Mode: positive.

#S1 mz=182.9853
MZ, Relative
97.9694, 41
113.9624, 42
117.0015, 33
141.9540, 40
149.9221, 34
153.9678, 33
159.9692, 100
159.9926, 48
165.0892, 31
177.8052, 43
Likely inorganic or metal-containing ion. This scan alone may not settle the call. (p = 0.78). tR 136 s.

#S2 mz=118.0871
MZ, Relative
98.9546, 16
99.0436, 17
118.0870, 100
Tentative composition C5H12NO2+. This scan alone may not settle the call. tR 135 s.

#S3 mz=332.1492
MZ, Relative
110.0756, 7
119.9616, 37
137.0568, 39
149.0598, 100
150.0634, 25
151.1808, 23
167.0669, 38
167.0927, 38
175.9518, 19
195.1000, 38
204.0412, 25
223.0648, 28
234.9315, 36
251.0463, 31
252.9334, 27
Tentative composition C18H22NO5+. Some main peaks are unassigned, so the spectrum may be mixed. tR 135 s.

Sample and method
Species: Homo sapiens
Acquired on: maXis
Study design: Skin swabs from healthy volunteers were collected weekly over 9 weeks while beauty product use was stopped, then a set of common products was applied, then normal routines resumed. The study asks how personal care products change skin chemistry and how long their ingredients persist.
Sample: time: week 0.5; material: skin swab, Armpit; treatment: personal products before study; method: C18 positive ESI, maXis Q-TOF; clinical group: healthy
Data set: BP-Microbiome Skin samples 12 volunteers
